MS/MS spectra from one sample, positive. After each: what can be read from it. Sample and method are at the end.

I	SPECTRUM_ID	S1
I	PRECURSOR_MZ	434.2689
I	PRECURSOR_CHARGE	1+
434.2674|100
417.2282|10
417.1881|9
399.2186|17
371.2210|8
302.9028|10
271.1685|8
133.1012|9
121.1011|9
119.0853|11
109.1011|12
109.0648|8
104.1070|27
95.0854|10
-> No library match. Formula candidates: C28H36NO3+ (72% of fragment height). Top candidate: [M+H]+ of C28H35NO3. If C28H36NO3+: assigned ions: 271.1685 C18H23O2+, 133.1012 C10H13+, 121.1011 C9H13+, 119.0853 C9H11+, 109.1011 C8H13+, 109.0648 C7H9O+, 104.1070 C5H14NO+, 95.0854 C7H11+. RT = 552 s

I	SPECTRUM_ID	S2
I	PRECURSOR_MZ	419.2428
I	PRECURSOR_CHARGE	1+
402.2284|100
384.2198|56
369.2432|45
351.2311|83
309.1841|36 C21H25O2+
149.0959|61 C10H13O+
145.1007|37 C11H13+
135.0802|59 C9H11O+
121.1012|36 C9H13+
119.0855|40 C9H11+
109.1012|56 C8H13+
107.0853|49 C8H11+
95.0854|51 C7H11+
81.0699|38 C6H9+
-> Ion formula C24H35O6+; adduct and structure open. RT = 589 s

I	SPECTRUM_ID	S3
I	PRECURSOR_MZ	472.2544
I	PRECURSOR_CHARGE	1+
454.3486|32
236.1500|100 C10H22NO5+
149.0960|34 C10H13O+
145.1012|28 C11H13+
135.1170|31 C10H15+
135.0804|34 C9H11O+
125.0961|88 C8H13O+
121.1012|42 C9H13+
119.0857|30 C9H11+
109.1012|45 C8H13+
107.0854|98 C8H11+
95.0854|43 C7H11+
93.0699|28 C7H9+
81.0700|33 C6H9+
-> Ion formula probably C23H38NO9+. RT = 607 s

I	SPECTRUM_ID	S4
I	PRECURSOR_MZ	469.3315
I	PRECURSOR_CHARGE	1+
451.3192|21 C30H43O3+ (H2O lost)
409.2350|60
381.2430|23 C25H33O3+ (C5H12O lost)
173.0207|44
135.1166|22 C10H15+
133.1008|20 C10H13+
121.1010|25 C9H13+
107.0854|28 C8H11+
98.9841|100
97.1011|35 C7H13+
95.0855|37 C7H11+
93.0699|29 C7H9+
83.0856|21 C6H11+
81.0699|30 C6H9+
-> Ion formula probably C30H45O4+. RT = 615 s

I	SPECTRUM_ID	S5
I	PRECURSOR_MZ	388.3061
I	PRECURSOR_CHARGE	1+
321.2421|32 C20H33O3+ (CH9NO2 lost)
289.1793|75
275.2003|65 C18H27O2+
257.1535|78
187.1326|78 C10H19O3+
173.1177|100 C9H17O3+
159.1168|31 C12H15+
155.1066|65 C9H15O2+
133.1012|36 C10H13+
125.0960|40 C8H13O+
109.1011|61 C8H13+
107.0854|70 C8H11+
95.0856|38 C7H11+
93.0699|42 C7H9+
-> Ion formula probably C21H42NO5+. A better scan would help confirm this. RT = 625 s

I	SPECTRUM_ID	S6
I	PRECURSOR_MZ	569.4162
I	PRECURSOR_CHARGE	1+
527.4050|100 C29H55N2O6+ (C2H2O lost)
509.3943|48 C29H53N2O5+ (C2H4O2 lost)
399.2851|16 C21H39N2O5+
383.2541|7 C20H35N2O5+
357.2764|12
340.2483|44 C19H34NO4+
280.2258|37
266.2103|7
142.0860|7 C7H12NO2+
133.1013|7 C10H13+
121.1009|14 C9H13+
105.0698|15 C8H9+
95.0859|13 C7H11+
84.0809|24 C5H10N+
-> Ion formula probably C31H57N2O7+. RT = 634 s

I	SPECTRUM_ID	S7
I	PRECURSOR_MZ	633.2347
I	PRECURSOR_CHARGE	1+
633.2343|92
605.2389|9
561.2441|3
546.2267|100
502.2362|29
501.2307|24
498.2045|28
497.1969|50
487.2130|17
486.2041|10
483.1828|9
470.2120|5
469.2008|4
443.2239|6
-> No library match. Formula candidates: C36H33N4O7+ (84% of fragment height). RT = 682 s

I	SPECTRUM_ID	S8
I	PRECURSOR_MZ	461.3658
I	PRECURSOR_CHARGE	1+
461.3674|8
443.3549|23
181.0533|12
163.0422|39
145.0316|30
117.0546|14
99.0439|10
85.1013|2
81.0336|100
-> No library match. Formula candidates: C26H53O4S+ (97% of fragment height). Top candidate: [M+H]+ of C26H52O4S. If C26H53O4S+: fragments: 443.3549 C26H51O3S+, 181.0533 C6H13O4S+, 163.0422 C6H11O3S+, 145.0316 C6H9O2S+, 117.0546 C5H9O3+, 99.0439 C5H7O2+, 81.0336 C5H5O+. Losses from the precursor: H2O to 443.3549. RT = 730 s

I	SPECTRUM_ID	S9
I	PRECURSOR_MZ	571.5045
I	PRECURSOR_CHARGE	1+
313.2722|17
229.1795|2
228.1959|100 C13H26NO2+
211.1694|12 C13H23O2+
193.1583|21 C13H21O+
175.1480|31 C13H19+
147.1169|4
133.1013|4
119.0855|7 C9H11+
109.1009|15 C8H13+
97.1010|8 C7H13+
95.0857|19 C7H11+
83.0856|4 C6H11+
81.0701|4
-> Ion formula probably C33H67N2O5+. Another ion of the same compound would help confirm this. RT = 756 s

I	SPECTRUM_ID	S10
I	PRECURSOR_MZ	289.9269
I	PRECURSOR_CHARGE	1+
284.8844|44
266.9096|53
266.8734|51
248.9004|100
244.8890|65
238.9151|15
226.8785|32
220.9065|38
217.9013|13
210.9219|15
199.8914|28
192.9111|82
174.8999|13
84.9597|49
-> Likely inorganic or metal-containing ion. RT = 790 s

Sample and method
Source given for the study: environmental samples
MS platform: Q Exactive
Preparation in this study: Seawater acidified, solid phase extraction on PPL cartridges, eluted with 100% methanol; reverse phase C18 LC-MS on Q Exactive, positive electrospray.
Extract: solid phase extraction (PPL), methanol
Method: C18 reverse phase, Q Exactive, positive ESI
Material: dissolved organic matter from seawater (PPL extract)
Dataset: Lab ETNP 2017 and 2018
